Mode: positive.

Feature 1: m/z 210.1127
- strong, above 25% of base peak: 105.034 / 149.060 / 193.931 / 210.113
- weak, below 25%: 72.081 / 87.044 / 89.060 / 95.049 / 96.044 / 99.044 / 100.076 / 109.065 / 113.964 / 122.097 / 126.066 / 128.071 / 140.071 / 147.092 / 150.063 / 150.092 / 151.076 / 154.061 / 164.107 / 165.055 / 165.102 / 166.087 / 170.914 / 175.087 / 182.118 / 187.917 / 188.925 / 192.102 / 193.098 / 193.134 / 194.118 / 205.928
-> Ion C11H16NO3+, likely [M+H]+ of C11H15NO3; structure open. A better scan would help confirm this. Confidence 0.74. tR 91 s.
Peak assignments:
87.044 C4H7O2+
95.049 C6H7O+
96.044 C5H6NO+
99.044 C5H7O2+
100.076 C5H10NO+
105.034 C7H5O+
109.065 C7H9O+
122.097 C8H12N+
128.071 C6H10NO2+
140.071 C7H10NO2+
149.060 C9H9O2+
150.092 C9H12NO+
151.076 C9H11O2+
164.107 C10H14NO+
166.087 C9H12NO2+
182.118 C10H16NO2+
192.102 C11H14NO2+
210.113 C11H16NO3+ (precursor)
Structure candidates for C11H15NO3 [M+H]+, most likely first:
N,N-bis(2-hydroxyethyl)benzamide, O=C(c1ccccc1)N(CCO)CCO: 10%
something else: 90%

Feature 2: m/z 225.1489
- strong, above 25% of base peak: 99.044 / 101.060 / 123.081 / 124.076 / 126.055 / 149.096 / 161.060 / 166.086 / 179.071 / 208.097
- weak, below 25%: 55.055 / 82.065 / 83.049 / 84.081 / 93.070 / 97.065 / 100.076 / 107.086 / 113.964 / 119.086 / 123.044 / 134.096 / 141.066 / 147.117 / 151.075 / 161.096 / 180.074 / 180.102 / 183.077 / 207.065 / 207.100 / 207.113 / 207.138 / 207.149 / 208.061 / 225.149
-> Precursor loses H2O to 207.138. By mass alone: 149.096 C10H13O+, 147.117 C11H15+, 123.081 C8H11O+, 123.044 C7H7O2+, 119.086 C9H11+, 107.086 C8H11+, 101.060 C5H9O2+, 99.044 C5H7O2+, 97.065 C6H9O+, 93.070 C7H9+, 83.049 C5H7O+, 55.055 C4H7+. No formula scored well. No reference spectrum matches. tR 101 s.

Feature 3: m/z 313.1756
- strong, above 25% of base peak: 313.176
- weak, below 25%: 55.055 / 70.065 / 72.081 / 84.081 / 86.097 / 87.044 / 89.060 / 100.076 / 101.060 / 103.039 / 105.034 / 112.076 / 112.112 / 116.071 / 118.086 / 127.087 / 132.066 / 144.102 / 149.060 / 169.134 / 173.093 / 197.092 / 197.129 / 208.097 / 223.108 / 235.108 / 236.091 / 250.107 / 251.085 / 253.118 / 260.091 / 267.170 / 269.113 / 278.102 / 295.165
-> Best ion formula, uncertain: C15H25N2O5+. A better scan would help confirm this. Confidence 0.74. tR 94 s.
Peak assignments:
55.055 C4H7+
70.065 C4H8N+
72.081 C4H10N+
84.081 C5H10N+
86.097 C5H12N+
87.044 C4H7O2+
89.060 C4H9O2+
100.076 C5H10NO+
101.060 C5H9O2+
103.039 C4H7O3+
105.034 C7H5O+
112.076 C6H10NO+
112.112 C7H14N+
116.071 C5H10NO2+
118.086 C5H12NO2+
127.087 C6H11N2O+
132.066 C5H10NO3+
144.102 C7H14NO2+
149.060 C9H9O2+
169.134 C9H17N2O+
173.093 C7H13N2O3+
197.092 C9H13N2O3+
197.129 C10H17N2O2+
208.097 C11H14NO3+
223.108 C11H15N2O3+
235.108 C12H15N2O3+
236.091 C12H14NO4+
250.107 C13H16NO4+
253.118 C12H17N2O4+
267.170 C14H23N2O3+
269.113 C12H17N2O5+
295.165 C15H23N2O4+
313.176 C15H25N2O5+ (precursor)

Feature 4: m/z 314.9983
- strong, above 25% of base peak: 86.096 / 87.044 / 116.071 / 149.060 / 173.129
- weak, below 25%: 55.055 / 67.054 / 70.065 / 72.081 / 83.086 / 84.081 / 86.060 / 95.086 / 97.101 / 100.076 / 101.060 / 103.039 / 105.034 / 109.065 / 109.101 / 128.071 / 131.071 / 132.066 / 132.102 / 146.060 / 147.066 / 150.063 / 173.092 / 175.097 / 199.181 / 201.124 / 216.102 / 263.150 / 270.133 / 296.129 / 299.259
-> By mass alone: 101.060 C5H9O2+, 100.076 C5H10NO+, 87.044 C4H7O2+, 86.096 C5H12N+, 84.081 C5H10N+, 72.081 C4H10N+, 70.065 C4H8N+, 67.054 C5H7+. No formula scored well. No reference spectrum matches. tR 96 s.

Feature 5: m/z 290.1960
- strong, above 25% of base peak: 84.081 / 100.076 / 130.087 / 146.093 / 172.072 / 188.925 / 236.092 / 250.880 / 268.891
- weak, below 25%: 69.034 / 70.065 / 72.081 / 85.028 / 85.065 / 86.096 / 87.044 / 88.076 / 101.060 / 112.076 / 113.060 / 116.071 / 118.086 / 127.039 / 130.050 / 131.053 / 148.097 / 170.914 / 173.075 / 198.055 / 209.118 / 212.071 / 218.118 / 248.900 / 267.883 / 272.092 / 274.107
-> Ion C14H28NO5+, likely [M+H]+ of C14H27NO5; structure open. tR 97 s.

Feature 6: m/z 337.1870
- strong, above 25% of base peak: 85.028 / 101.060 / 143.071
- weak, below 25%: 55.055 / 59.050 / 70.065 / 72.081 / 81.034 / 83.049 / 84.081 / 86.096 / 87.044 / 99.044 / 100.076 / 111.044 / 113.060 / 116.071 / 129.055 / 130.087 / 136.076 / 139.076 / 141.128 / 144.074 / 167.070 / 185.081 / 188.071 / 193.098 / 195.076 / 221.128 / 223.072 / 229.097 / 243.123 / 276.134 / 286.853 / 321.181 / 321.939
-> Tentative formulas, best first: C16H25N4O4+, score 0.58. If right, neutral C16H24N4O4, [M+H]+. Under C16H25N4O4+: fragment formulas: 276.134 C14H18N3O3+, 229.097 C13H13N2O2+, 223.072 C10H11N2O4+, 221.128 C12H17N2O2+, 195.076 C9H11N2O3+, 193.098 C10H13N2O2+, 188.071 C11H10NO2+, 185.081 C9H13O4+, 167.070 C9H11O3+, 143.071 C7H11O3+, 141.128 C9H17O+, 139.076 C8H11O2+, 136.076 C8H10NO+, 130.087 C6H12NO2+, 129.055 C6H9O3+, 116.071 C5H10NO2+, 113.060 C6H9O2+, 111.044 C6H7O2+, 101.060 C5H9O2+, 100.076 C5H10NO+, 99.044 C5H7O2+, 87.044 C4H7O2+, 86.096 C5H12N+, 85.028 C4H5O2+, 84.081 C5H10N+, 83.049 C5H7O+, 81.034 C5H5O+, 72.081 C4H10N+, 70.065 C4H8N+, 59.050 C3H7O+, 55.055 C4H7+. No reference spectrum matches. tR 93 s.

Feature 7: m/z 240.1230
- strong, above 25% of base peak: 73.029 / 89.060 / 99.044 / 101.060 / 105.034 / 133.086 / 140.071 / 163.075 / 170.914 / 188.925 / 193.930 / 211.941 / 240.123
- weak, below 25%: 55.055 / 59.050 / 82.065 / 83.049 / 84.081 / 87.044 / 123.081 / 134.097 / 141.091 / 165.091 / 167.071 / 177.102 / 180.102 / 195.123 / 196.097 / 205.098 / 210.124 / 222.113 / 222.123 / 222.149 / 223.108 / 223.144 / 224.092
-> Ion formula C12H18NO4+; adduct and structure open. Confidence 0.99. tR 96 s.
Peak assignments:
55.055 C4H7+
59.050 C3H7O+
73.029 C3H5O2+
82.065 C5H8N+
83.049 C5H7O+
84.081 C5H10N+
87.044 C4H7O2+
89.060 C4H9O2+
99.044 C5H7O2+
101.060 C5H9O2+
105.034 C7H5O+
123.081 C8H11O+
133.086 C6H13O3+
134.097 C9H12N+
140.071 C7H10NO2+
141.091 C8H13O2+
163.075 C10H11O2+
165.091 C10H13O2+
167.071 C9H11O3+
180.102 C10H14NO2+
196.097 C10H14NO3+
222.113 C12H16NO3+
224.092 C11H14NO4+
240.123 C12H18NO4+ (precursor)

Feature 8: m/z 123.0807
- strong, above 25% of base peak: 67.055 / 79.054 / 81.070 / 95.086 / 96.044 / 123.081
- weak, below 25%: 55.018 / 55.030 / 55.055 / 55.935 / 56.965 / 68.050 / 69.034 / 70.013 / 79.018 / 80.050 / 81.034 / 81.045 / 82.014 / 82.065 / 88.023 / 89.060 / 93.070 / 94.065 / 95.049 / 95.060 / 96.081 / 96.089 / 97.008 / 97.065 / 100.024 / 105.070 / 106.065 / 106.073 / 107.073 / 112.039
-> Ion C8H11O+, likely [M+H]+ of C8H10O; structure open. Confidence 0.83. tR 101 s.
Peak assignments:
55.018 C3H3O+
55.055 C4H7+
67.055 C5H7+
69.034 C4H5O+
79.018 C5H3O+
79.054 C6H7+
81.034 C5H5O+
81.070 C6H9+
93.070 C7H9+
95.049 C6H7O+
95.086 C7H11+
97.065 C6H9O+
105.070 C8H9+
123.081 C8H11O+ (precursor)

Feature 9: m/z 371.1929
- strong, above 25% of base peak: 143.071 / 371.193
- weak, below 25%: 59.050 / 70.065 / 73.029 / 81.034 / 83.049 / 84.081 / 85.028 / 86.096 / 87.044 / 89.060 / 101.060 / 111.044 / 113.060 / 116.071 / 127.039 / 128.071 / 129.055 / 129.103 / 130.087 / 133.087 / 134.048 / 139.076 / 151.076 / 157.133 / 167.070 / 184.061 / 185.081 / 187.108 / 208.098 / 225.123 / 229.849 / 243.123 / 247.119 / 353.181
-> Best ion formula, uncertain: C16H27N4O6+. This spectrum alone may not be enough to confirm it. Confidence 0.57. tR 92 s.
Peak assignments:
59.050 C3H7O+
70.065 C4H8N+
73.029 C3H5O2+
81.034 C5H5O+
83.049 C5H7O+
84.081 C5H10N+
85.028 C4H5O2+
86.096 C5H12N+
87.044 C4H7O2+
89.060 C4H9O2+
101.060 C5H9O2+
111.044 C6H7O2+
113.060 C6H9O2+
116.071 C5H10NO2+
127.039 C6H7O3+
128.071 C6H10NO2+
129.055 C6H9O3+
129.103 C6H13N2O+
130.087 C6H12NO2+
133.087 C6H13O3+
139.076 C8H11O2+
143.071 C7H11O3+
151.076 C9H11O2+
157.133 C8H17N2O+
167.070 C9H11O3+
185.081 C9H13O4+
187.108 C8H15N2O3+
243.123 C12H19O5+
247.119 C11H19O6+
353.181 C16H25N4O5+
371.193 C16H27N4O6+ (precursor)

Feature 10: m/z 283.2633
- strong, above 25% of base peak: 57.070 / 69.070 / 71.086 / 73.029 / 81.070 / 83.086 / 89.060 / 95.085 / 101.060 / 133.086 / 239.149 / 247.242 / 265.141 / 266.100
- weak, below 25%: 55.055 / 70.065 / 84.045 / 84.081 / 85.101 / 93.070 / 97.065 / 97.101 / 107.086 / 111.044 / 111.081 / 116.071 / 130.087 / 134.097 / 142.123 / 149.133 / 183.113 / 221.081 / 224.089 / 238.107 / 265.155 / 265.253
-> Precursor loses H2O to 265.253, 2 H2O to 247.242. By mass alone: 111.081 C7H11O+, 101.060 C5H9O2+, 97.101 C7H13+, 97.065 C6H9O+, 95.085 C7H11+, 89.060 C4H9O2+, 85.101 C6H13+, 83.086 C6H11+, 81.070 C6H9+, 73.029 C3H5O2+, 71.086 C5H11+, 70.065 C4H8N+, 69.070 C5H9+, 57.070 C4H9+, 55.055 C4H7+. No formula scored well. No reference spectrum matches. tR 93 s.

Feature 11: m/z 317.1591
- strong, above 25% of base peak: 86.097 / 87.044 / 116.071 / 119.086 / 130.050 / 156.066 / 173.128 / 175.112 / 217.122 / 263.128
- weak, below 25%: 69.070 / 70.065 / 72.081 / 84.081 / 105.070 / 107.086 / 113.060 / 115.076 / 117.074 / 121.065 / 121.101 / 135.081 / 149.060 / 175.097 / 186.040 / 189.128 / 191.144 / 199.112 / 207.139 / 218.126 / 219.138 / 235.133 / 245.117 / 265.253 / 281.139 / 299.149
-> Precursor loses H2O to 299.149, 2 H2O to 281.139, 3 H2O to 263.128. By mass alone: 156.066 C7H10NO3+, 135.081 C9H11O+, 130.050 C5H8NO3+, 121.101 C9H13+, 121.065 C8H9O+, 119.086 C9H11+, 116.071 C5H10NO2+, 115.076 C6H11O2+, 113.060 C6H9O2+, 107.086 C8H11+, 105.070 C8H9+, 87.044 C4H7O2+, 86.097 C5H12N+, 84.081 C5H10N+, 72.081 C4H10N+, 70.065 C4H8N+, 69.070 C5H9+. No formula scored well. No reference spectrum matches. tR 103 s.

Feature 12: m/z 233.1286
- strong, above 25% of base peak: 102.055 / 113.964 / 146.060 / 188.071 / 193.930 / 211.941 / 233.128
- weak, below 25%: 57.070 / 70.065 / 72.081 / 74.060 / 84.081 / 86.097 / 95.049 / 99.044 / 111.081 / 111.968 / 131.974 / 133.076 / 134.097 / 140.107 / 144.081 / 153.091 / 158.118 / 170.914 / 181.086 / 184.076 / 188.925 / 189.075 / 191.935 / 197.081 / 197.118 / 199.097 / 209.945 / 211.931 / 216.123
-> Ion formula C13H17N2O2+; adduct and structure open. tR 92 s.

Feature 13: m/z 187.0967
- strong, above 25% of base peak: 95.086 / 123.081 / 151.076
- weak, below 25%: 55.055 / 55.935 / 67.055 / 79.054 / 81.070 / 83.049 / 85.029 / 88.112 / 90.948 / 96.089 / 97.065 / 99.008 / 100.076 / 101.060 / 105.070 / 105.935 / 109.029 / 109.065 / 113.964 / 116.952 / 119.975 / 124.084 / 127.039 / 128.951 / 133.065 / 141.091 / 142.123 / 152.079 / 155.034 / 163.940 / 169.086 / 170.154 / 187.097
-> Ion C9H15O4+, likely [M+H]+ of C9H14O4; structure open. Confidence 0.88. tR 100 s.
Peak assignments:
55.055 C4H7+
67.055 C5H7+
79.054 C6H7+
81.070 C6H9+
85.029 C4H5O2+
95.086 C7H11+
97.065 C6H9O+
99.008 C4H3O3+
101.060 C5H9O2+
105.070 C8H9+
109.029 C6H5O2+
123.081 C8H11O+
127.039 C6H7O3+
141.091 C8H13O2+
151.076 C9H11O2+
169.086 C9H13O3+
187.097 C9H15O4+ (precursor)

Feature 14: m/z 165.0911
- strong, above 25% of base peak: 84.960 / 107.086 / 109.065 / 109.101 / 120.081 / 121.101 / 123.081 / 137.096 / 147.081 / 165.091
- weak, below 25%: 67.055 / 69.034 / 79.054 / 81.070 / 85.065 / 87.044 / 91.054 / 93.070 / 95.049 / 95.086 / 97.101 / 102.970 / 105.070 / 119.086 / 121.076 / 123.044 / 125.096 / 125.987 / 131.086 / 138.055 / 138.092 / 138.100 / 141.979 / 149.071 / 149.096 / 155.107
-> Precursor loses H2O to 147.081, CO to 137.096, C2H2O to 123.081, CO2 to 121.101. By mass alone: 149.096 C10H13O+, 137.096 C9H13O+, 131.086 C10H11+, 125.096 C8H13O+, 123.081 C8H11O+, 123.044 C7H7O2+, 121.101 C9H13+, 121.076 C7H9N2+, 120.081 C8H10N+, 119.086 C9H11+, 109.101 C8H13+, 109.065 C7H9O+, 107.086 C8H11+, 105.070 C8H9+, 95.086 C7H11+, 95.049 C6H7O+, 93.070 C7H9+, 91.054 C7H7+, 87.044 C4H7O2+, 85.065 C5H9O+, 81.070 C6H9+, 79.054 C6H7+, 69.034 C4H5O+, 67.055 C5H7+. No formula scored well. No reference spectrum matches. tR 96 s.

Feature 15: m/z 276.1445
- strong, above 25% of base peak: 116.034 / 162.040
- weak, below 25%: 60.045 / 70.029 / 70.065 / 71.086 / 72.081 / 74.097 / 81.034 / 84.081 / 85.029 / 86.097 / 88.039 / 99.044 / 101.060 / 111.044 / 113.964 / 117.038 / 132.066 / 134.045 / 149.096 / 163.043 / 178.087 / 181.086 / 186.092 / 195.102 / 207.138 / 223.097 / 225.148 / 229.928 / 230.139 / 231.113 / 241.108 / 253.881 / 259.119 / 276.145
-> Best ion formula, uncertain: C12H22NO6+. Confidence 0.69. tR 99 s.
Peak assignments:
60.045 C2H6NO+
70.029 C3H4NO+
71.086 C5H11+
72.081 C4H10N+
74.097 C4H12N+
84.081 C5H10N+
88.039 C3H6NO2+
116.034 C4H6NO3+
132.066 C5H10NO3+
162.040 C5H8NO5+
230.139 C11H20NO4+
276.145 C12H22NO6+ (precursor)

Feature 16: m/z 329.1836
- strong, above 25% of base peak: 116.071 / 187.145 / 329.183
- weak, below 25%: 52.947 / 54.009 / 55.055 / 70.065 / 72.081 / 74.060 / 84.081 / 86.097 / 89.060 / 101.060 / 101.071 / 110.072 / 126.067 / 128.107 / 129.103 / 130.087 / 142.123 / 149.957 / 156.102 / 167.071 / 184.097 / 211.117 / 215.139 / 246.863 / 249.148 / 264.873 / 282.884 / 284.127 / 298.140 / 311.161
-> By mass alone: 167.071 C9H11O3+, 156.102 C8H14NO2+, 142.123 C8H16NO+, 130.087 C6H12NO2+, 129.103 C6H13N2O+, 128.107 C7H14NO+, 116.071 C5H10NO2+, 110.072 C5H8N3+, 101.071 C4H9N2O+, 101.060 C5H9O2+, 89.060 C4H9O2+, 86.097 C5H12N+, 84.081 C5H10N+, 74.060 C3H8NO+, 72.081 C4H10N+, 70.065 C4H8N+. No formula scored well. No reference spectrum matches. tR 104 s.

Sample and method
Species: Homo sapiens
Mass spectrometer: Q Exactive
Study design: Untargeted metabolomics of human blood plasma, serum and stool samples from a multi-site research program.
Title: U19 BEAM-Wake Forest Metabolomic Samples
Keywords: Serum, Plasma, Fecal
